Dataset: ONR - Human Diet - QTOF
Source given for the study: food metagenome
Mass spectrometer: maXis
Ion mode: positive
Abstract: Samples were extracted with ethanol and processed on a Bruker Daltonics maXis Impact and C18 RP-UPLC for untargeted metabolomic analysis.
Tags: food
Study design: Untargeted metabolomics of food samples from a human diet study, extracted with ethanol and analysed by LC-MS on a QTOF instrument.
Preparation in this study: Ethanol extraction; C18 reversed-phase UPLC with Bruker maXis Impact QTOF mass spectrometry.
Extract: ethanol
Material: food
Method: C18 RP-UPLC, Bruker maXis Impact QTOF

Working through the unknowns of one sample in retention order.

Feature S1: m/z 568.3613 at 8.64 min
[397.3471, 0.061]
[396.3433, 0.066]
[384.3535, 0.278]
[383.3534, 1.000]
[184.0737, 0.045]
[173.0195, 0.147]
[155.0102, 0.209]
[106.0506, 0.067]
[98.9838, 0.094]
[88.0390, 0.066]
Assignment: Composition C27H55NO9P+; not identified further.

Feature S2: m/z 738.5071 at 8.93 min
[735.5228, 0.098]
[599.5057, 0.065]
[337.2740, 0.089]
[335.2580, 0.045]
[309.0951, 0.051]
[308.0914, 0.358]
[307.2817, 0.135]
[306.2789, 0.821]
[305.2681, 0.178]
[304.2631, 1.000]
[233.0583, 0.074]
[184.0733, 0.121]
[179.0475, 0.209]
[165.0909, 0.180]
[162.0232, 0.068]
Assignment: Ion C41H73NO8P+, likely [M+H]+ of C41H72NO8P; structure open. Class: Glycerophospholipids.
Structure candidates for C41H72NO8P [M+H]+, most likely first: 0.30 CCC=CCC=CCC=CCCCCCCCC(=O)OCC(O)COP(=O)(O)OCCNC(=O)CCCCCCCC=CCC=CCCCCC; 0.70 something else
Peak formulas, by exact mass: m/z 165.0909 C10H13O2+; m/z 179.0475 C6H12O4P+; m/z 184.0733 C5H15NO4P+; m/z 304.2631 C20H34NO+; m/z 306.2789 C20H36NO+; m/z 308.0914 C18H14NO4+; m/z 335.2580 C21H35O3+; m/z 337.2740 C21H37O3+

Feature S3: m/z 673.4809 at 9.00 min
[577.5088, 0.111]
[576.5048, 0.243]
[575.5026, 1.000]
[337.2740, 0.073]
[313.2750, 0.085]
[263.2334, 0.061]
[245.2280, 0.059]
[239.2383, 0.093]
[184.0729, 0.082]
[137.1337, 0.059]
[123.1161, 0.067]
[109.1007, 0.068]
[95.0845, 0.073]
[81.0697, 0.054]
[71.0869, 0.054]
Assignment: Losses from the precursor: H3PO4 to 575.5026. By mass alone: 109.1007 C8H13+, 81.0697 C6H9+. No formula scored well. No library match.

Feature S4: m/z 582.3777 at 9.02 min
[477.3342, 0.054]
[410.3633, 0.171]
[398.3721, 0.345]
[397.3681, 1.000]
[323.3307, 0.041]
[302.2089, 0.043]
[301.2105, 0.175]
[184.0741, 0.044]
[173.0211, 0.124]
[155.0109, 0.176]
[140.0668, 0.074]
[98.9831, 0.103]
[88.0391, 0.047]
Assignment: Tentatively the lipid LPS 22:0 (C28H56NO9P, [M+H]+).
Peak formulas, by exact mass: m/z 88.0391 C3H6NO2+; m/z 98.9831 H4O4P+; m/z 155.0109 C3H8O5P+; m/z 173.0211 C3H10O6P+; m/z 184.0741 C5H15NO4P+; m/z 323.3307 C22H43O+; m/z 397.3681 C25H49O3+ (loss of C3H8NO6P); m/z 410.3633 C25H48NO3+ (loss of C3H9O6P); m/z 477.3342 C25H50O6P+ (loss of C3H7NO3)

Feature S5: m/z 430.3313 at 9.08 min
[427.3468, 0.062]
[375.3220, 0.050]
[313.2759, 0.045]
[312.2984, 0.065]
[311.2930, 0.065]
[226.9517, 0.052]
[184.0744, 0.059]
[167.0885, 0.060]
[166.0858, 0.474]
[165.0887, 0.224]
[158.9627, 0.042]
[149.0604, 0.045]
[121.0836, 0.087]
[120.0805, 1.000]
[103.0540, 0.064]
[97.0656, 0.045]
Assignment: Tentatively the lipid FA 18:1 amide of phenylalanine (C27H43NO3, [M+H]+). A better scan would help confirm this.
Peak formulas, by exact mass: m/z 97.0656 C6H9O+; m/z 103.0540 C8H7+; m/z 120.0805 C8H10N+; m/z 149.0604 C9H9O2+; m/z 166.0858 C9H12NO2+

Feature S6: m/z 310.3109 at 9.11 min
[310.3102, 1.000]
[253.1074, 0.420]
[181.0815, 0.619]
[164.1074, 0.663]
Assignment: Ion formula probably C20H40NO+.

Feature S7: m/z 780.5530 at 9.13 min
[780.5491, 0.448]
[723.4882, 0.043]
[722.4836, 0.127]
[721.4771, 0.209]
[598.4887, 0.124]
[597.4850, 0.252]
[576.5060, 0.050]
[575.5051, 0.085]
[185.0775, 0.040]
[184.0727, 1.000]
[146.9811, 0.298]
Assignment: Ion formula probably C42H80NNaO8P+. Class: Glycerophospholipids.
Peak formulas, by exact mass: m/z 146.9811 C2H5NaO4P+; m/z 721.4771 C39H71NaO8P+ (loss of C3H9N); m/z 722.4836 C39H72NaO8P+•; m/z 780.5491 precursor

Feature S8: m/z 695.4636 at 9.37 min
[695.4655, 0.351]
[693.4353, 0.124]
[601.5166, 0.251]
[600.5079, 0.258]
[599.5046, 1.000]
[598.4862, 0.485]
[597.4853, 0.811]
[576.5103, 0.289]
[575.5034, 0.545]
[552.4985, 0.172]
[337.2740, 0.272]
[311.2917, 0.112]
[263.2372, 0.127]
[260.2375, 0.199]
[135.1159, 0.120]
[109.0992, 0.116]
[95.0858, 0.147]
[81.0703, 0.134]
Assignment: Composition C37H69NaO8P+; not identified further.
